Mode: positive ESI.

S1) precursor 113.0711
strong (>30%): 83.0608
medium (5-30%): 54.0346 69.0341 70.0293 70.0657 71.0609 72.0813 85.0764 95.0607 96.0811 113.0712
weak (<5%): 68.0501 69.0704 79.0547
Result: C5H9N2O+; most likely C5H8N2O as [M+H]+. No structure assigned. Confidence 0.77. Retention 9.7 min.
Fragment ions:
113.0712 = C5H9N2O+ precursor
95.0607 = C5H7N2+ (loss of H2O)
85.0764 = C4H9N2+ (loss of CO)
83.0608 = C4H7N2+ (loss of CH2O)
71.0609 = C3H7N2+ (loss of C2H2O)
70.0657 = C4H8N+ (loss of HNCO)
70.0293 = C3H4NO+ (loss of C2H5N)
69.0341 = C4H5O+ (loss of CH4N2)
68.0501 = C4H6N+ (loss of CH3NO)
54.0346 = C3H4N+ (loss of C2H5NO)

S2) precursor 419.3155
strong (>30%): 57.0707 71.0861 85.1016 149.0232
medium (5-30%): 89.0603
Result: C26H43O4+; most likely C26H42O4 as [M+H]+. No structure assigned. Class: Benzene and substituted derivatives. Confidence 0.98. Retention 9.8 min.
Fragment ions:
149.0232 = C8H5O3+
85.1016 = C6H13+
71.0861 = C5H11+
57.0707 = C4H9+
Possible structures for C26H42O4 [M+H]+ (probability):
30% Diisononyl phthalate, CC(C)CCCCCCOC(=O)c1ccccc1C(=O)OCCCCCCC(C)C
5% Bis(3,5,5-trimethylhexyl) phthalate, CC(CCOC(=O)c1ccccc1C(=O)OCCC(C)CC(C)(C)C)CC(C)(C)C
3% bis(2,4-dimethylheptyl) benzene-1,2-dicarboxylate, CCCC(C)CC(C)COC(=O)c1ccccc1C(=O)OCC(C)CC(C)CCC
62% not listed

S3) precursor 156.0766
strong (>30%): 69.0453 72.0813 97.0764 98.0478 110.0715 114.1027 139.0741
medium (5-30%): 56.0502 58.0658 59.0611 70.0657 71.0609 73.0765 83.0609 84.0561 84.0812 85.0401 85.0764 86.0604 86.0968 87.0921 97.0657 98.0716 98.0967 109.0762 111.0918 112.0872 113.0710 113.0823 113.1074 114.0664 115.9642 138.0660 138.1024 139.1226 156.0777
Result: Likely histidine, NC(Cc1c[nH]cn1)C(=O)O (C6H9N3O2, [M+H]+). Confidence 0.75. Retention 9.9 min.
Fragment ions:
156.0777 = C6H10N3O2+ precursor
139.0741 = C6H9N3O+•
138.0660 = C6H8N3O+ (loss of H2O)
114.0664 = C4H8N3O+ (loss of C2H2O)
113.0710 = C5H9N2O+ (loss of HNCO)
112.0872 = C5H10N3+ (loss of CO2)
110.0715 = C5H8N3+ histidine immonium
98.0716 = C4H8N3+ (loss of C2H2O2)
97.0764 = C5H9N2+ (loss of CHNO2)
86.0604 = C4H8NO+ (loss of C2H2N2O)
85.0764 = C4H9N2+ (loss of C2HNO2)
85.0401 = C3H5N2O+ (loss of C3H5NO)
84.0812 = C5H10N+ (loss of CN2O2)
84.0561 = C3H6N3+ (loss of C3H4O2)
83.0609 = C4H7N2+ (loss of C2H3NO2)
73.0765 = C3H9N2+ (loss of C3HNO2)
72.0813 = C4H10N+ (loss of C2N2O2)
71.0609 = C3H7N2+ (loss of C3H3NO2)
70.0657 = C4H8N+ (loss of C2H2N2O2)
69.0453 = C3H5N2+ (loss of C3H5NO2)
59.0611 = C2H7N2+ (loss of C4H3NO2)
58.0658 = C3H8N+ (loss of C3H2N2O2)
56.0502 = C3H6N+
Possible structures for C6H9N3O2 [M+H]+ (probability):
75% histidine, NC(Cc1c[nH]cn1)C(=O)O
25% not listed

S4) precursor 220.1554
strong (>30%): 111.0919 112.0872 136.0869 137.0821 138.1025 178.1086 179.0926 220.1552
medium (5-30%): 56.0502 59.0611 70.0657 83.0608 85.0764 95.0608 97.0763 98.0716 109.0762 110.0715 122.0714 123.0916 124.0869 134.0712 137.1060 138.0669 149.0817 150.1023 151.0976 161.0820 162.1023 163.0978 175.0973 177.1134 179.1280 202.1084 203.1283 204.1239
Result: Tentative composition C11H18N5+. Confidence 0.52. Retention 9.9 min.
Fragment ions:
220.1552 = C11H18N5+ precursor
204.1239 = C10H14N5+ (loss of CH4)
178.1086 = C8H12N5+ (loss of C3H6)
175.0973 = C9H11N4+ (loss of C2H7N)
163.0978 = C8H11N4+ (loss of C3H7N)
162.1023 = C9H12N3+ (loss of C2H6N2)
161.0820 = C8H9N4+ (loss of C3H9N)
151.0976 = C7H11N4+ (loss of C4H7N)
150.1023 = C8H12N3+ (loss of C3H6N2)
149.0817 = C7H9N4+ (loss of C4H9N)
138.1025 = C7H12N3+ (loss of C4H6N2)
137.0821 = C6H9N4+ (loss of C5H9N)
136.0869 = C7H10N3+ (loss of C4H8N2)
134.0712 = C7H8N3+ (loss of C4H10N2)
124.0869 = C6H10N3+ (loss of C5H8N2)
123.0916 = C7H11N2+ (loss of C4H7N3)
122.0714 = C6H8N3+ (loss of C5H10N2)
112.0872 = C5H10N3+
111.0919 = C6H11N2+
110.0715 = C5H8N3+
109.0762 = C6H9N2+
98.0716 = C4H8N3+
97.0763 = C5H9N2+
95.0608 = C5H7N2+
85.0764 = C4H9N2+
83.0608 = C4H7N2+
70.0657 = C4H8N+
59.0611 = C2H7N2+
56.0502 = C3H6N+

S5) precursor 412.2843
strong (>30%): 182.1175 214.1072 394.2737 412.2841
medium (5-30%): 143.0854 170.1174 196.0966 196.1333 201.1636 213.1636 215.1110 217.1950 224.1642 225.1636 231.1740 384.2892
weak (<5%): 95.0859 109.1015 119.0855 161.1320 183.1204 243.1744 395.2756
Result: Ion formula C26H38NO3+; adduct and structure open. Class: Prenol lipids. Confidence 0.99. Retention 9.8 min.
Fragment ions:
412.2841 = C26H38NO3+ precursor
394.2737 = C26H36NO2+ (loss of H2O)
384.2892 = C25H38NO2+ (loss of CO)
243.1744 = C17H23O+
231.1740 = C16H23O+
225.1636 = C17H21+
224.1642 = C13H22NO2+
217.1950 = C16H25+
213.1636 = C16H21+
201.1636 = C15H21+
196.1333 = C11H18NO2+
196.0966 = C10H14NO3+
182.1175 = C10H16NO2+
170.1174 = C9H16NO2+
161.1320 = C12H17+
143.0854 = C11H11+
119.0855 = C9H11+
109.1015 = C8H13+
95.0859 = C7H11+

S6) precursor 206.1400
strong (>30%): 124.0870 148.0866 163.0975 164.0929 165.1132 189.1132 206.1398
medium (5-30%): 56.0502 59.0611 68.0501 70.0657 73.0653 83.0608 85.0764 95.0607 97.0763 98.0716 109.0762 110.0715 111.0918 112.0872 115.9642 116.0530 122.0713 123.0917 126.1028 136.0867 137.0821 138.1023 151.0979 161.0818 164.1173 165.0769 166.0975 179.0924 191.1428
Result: Tentative composition C10H16N5+. Confidence 0.88. Retention 9.9 min.
Fragment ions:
206.1398 = C10H16N5+ precursor
189.1132 = C10H13N4+ (loss of NH3)
165.1132 = C8H13N4+ (loss of C2H3N)
164.0929 = C7H10N5+ (loss of C3H6)
163.0975 = C8H11N4+ (loss of C2H5N)
161.0818 = C8H9N4+ (loss of C2H7N)
151.0979 = C7H11N4+ (loss of C3H5N)
148.0866 = C8H10N3+ (loss of C2H6N2)
138.1023 = C7H12N3+ (loss of C3H4N2)
137.0821 = C6H9N4+ (loss of C4H7N)
136.0867 = C7H10N3+ (loss of C3H6N2)
126.1028 = C6H12N3+ (loss of C4H4N2)
124.0870 = C6H10N3+ (loss of C4H6N2)
123.0917 = C7H11N2+ (loss of C3H5N3)
122.0713 = C6H8N3+ (loss of C4H8N2)
112.0872 = C5H10N3+ (loss of C5H6N2)
111.0918 = C6H11N2+ (loss of C4H5N3)
110.0715 = C5H8N3+ (loss of C5H8N2)
109.0762 = C6H9N2+ (loss of C4H7N3)
98.0716 = C4H8N3+
97.0763 = C5H9N2+
95.0607 = C5H7N2+
85.0764 = C4H9N2+
83.0608 = C4H7N2+
70.0657 = C4H8N+
68.0501 = C4H6N+
59.0611 = C2H7N2+
56.0502 = C3H6N+

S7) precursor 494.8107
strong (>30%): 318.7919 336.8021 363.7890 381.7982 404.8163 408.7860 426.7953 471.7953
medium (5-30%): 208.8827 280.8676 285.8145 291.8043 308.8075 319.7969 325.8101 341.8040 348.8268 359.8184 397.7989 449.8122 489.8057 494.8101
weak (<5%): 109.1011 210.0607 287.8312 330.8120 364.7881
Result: Reads as inorganic or metal-containing ion. Confidence 0.80. Retention 9.8 min.

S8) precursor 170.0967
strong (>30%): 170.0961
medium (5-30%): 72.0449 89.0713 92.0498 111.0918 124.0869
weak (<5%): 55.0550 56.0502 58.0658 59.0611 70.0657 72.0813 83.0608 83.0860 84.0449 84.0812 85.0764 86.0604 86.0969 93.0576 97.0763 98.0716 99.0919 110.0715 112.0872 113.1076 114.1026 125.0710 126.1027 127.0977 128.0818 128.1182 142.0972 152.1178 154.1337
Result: Ion formula C12H12N+; adduct and structure open. Retention 9.7 min.

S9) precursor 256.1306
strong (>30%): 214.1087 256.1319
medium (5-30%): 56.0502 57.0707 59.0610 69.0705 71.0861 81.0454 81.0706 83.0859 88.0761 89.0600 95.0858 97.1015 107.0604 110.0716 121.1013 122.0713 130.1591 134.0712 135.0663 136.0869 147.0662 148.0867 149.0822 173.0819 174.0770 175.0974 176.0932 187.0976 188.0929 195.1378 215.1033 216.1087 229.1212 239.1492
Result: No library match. Formula: undetermined. Neutral losses: HCN to 229.1212. Fragments with one fitting formula: 149.0822 C7H9N4+, 136.0869 C7H10N3+, 134.0712 C7H8N3+, 130.1591 C8H20N+, 122.0713 C6H8N3+, 121.1013 C9H13+, 110.0716 C5H8N3+, 107.0604 C6H7N2+, 97.1015 C7H13+, 95.0858 C7H11+, 89.0600 C4H9O2+, 88.0761 C4H10NO+, 83.0859 C6H11+, 71.0861 C5H11+, 69.0705 C5H9+. Often a marker: 110.0716 (histidine immonium), 89.0600 (polyethylene glycol unit); isomers are possible. Retention 9.9 min.

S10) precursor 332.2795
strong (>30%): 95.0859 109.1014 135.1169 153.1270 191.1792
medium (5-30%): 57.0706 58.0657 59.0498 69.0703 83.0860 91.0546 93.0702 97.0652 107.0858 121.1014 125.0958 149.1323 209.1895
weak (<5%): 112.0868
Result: C18H38NO4+; most likely C18H34O4 as [M+NH4]+. No structure assigned. Confidence 0.88. Retention 9.9 min.
Fragment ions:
153.1270 = C10H17O+
149.1323 = C11H17+
135.1169 = C10H15+
125.0958 = C8H13O+
121.1014 = C9H13+
109.1014 = C8H13+
107.0858 = C8H11+
97.0652 = C6H9O+
95.0859 = C7H11+
93.0702 = C7H9+
91.0546 = C7H7+
83.0860 = C6H11+
69.0703 = C5H9+
59.0498 = C3H7O+
57.0706 = C4H9+
Possible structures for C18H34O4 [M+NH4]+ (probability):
18% CC(C)CC(C)(C#CC(C)(CC(C)C)OCCO)OCCO
82% not listed

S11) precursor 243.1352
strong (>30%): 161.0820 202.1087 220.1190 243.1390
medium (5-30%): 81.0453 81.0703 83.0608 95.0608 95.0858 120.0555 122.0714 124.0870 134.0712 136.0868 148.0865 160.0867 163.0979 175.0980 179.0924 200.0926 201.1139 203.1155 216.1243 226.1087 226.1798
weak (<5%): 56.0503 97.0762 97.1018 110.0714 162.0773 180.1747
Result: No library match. Formula: undetermined. Fragments with one fitting formula: 163.0979 C8H11N4+, 136.0868 C7H10N3+, 134.0712 C7H8N3+, 124.0870 C6H10N3+, 122.0714 C6H8N3+, 120.0555 C6H6N3+, 95.0858 C7H11+, 95.0608 C5H7N2+, 83.0608 C4H7N2+, 81.0703 C6H9+, 81.0453 C4H5N2+. Retention 9.8 min.

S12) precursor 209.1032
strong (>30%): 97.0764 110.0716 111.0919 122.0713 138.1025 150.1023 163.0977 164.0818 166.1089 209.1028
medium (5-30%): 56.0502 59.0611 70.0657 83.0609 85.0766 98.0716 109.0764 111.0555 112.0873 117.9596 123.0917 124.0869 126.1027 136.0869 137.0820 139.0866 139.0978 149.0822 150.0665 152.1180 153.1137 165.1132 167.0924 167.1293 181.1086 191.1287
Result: Tentative composition C9H13N4O2+. Confidence 0.78. Retention 9.9 min.
Fragment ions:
209.1028 = C9H13N4O2+ precursor
181.1086 = C8H13N4O+ (loss of CO)
167.0924 = C7H11N4O+ (loss of C2H2O)
165.1132 = C8H13N4+ (loss of CO2)
164.0818 = C8H10N3O+ (loss of CH3NO)
163.0977 = C8H11N4+ (loss of CH2O2)
153.1137 = C7H13N4+ (loss of C2O2)
150.1023 = C8H12N3+ (loss of CHNO2)
150.0665 = C7H8N3O+ (loss of C2H5NO)
149.0822 = C7H9N4+ (loss of C2H4O2)
139.0978 = C6H11N4+ (loss of C3H2O2)
139.0866 = C7H11N2O+ (loss of C2H2N2O)
138.1025 = C7H12N3+ (loss of C2HNO2)
137.0820 = C6H9N4+ (loss of C3H4O2)
136.0869 = C7H10N3+ (loss of C2H3NO2)
126.1027 = C6H12N3+ (loss of C3HNO2)
124.0869 = C6H10N3+ (loss of C3H3NO2)
123.0917 = C7H11N2+ (loss of C2H2N2O2)
122.0713 = C6H8N3+ (loss of C3H5NO2)
112.0873 = C5H10N3+ (loss of C4H3NO2)
111.0919 = C6H11N2+ (loss of C3H2N2O2)
111.0555 = C5H7N2O+ (loss of C4H6N2O)
110.0716 = C5H8N3+ (loss of C4H5NO2)
109.0764 = C6H9N2+
98.0716 = C4H8N3+
97.0764 = C5H9N2+
85.0766 = C4H9N2+
83.0609 = C4H7N2+
70.0657 = C4H8N+
59.0611 = C2H7N2+
56.0502 = C3H6N+

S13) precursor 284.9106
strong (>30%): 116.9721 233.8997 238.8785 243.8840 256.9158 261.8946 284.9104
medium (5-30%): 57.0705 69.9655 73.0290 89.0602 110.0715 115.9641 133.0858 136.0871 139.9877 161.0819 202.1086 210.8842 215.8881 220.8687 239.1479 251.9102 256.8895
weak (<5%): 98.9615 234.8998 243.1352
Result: Reads as inorganic or metal-containing ion. Confidence 0.80. Retention 9.8 min.

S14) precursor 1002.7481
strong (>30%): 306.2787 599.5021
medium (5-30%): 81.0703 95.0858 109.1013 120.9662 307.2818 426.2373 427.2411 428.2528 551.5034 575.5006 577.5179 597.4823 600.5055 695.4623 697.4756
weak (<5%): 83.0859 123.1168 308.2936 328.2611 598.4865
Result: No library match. Formula: undetermined. Fragments with one fitting formula: 109.1013 C8H13+, 95.0858 C7H11+, 81.0703 C6H9+. Retention 9.8 min.

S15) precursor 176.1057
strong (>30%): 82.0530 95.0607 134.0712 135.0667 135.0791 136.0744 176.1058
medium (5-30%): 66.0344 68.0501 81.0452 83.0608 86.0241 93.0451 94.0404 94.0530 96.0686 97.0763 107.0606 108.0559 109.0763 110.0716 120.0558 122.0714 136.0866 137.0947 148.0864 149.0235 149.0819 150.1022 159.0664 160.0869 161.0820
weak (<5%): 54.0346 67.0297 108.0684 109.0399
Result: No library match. Formula: undetermined. Fragments with one fitting formula: 161.0820 C8H9N4+, 160.0869 C9H10N3+, 135.0667 C6H7N4+, 134.0712 C7H8N3+, 122.0714 C6H8N3+, 120.0558 C6H6N3+, 110.0716 C5H8N3+, 109.0763 C6H9N2+, 108.0559 C5H6N3+, 107.0606 C6H7N2+, 66.0344 C4H4N+. Retention 9.8 min.

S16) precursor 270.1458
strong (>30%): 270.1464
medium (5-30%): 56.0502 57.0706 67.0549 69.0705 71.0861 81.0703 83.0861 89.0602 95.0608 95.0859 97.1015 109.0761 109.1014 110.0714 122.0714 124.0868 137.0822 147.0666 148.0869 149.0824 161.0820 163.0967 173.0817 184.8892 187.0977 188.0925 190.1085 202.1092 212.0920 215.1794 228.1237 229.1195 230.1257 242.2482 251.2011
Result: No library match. Formula: undetermined. Fragments with one fitting formula: 173.0817 C8H13O4+, 163.0967 C7H15O4+, 161.0820 C8H9N4+, 149.0824 C7H9N4+, 148.0869 C8H10N3+, 147.0666 C7H7N4+, 137.0822 C6H9N4+, 124.0868 C6H10N3+, 122.0714 C6H8N3+, 110.0714 C5H8N3+, 109.1014 C8H13+, 109.0761 C6H9N2+, 97.1015 C7H13+, 95.0859 C7H11+, 95.0608 C5H7N2+, 89.0602 C4H9O2+, 83.0861 C6H11+, 81.0703 C6H9+, 71.0861 C5H11+, 69.0705 C5H9+. Often a marker: 110.0714 (histidine immonium), 89.0602 (polyethylene glycol unit); isomers are possible. Retention 9.8 min.

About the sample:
Instrument: Q Exactive
Study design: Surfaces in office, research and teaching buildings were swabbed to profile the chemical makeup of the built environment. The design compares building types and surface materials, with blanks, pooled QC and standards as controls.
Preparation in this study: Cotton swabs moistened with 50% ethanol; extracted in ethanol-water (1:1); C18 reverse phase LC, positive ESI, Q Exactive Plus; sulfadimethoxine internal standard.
Method: C18 positive ESI Q Exactive Plus
Run type: standard
Study: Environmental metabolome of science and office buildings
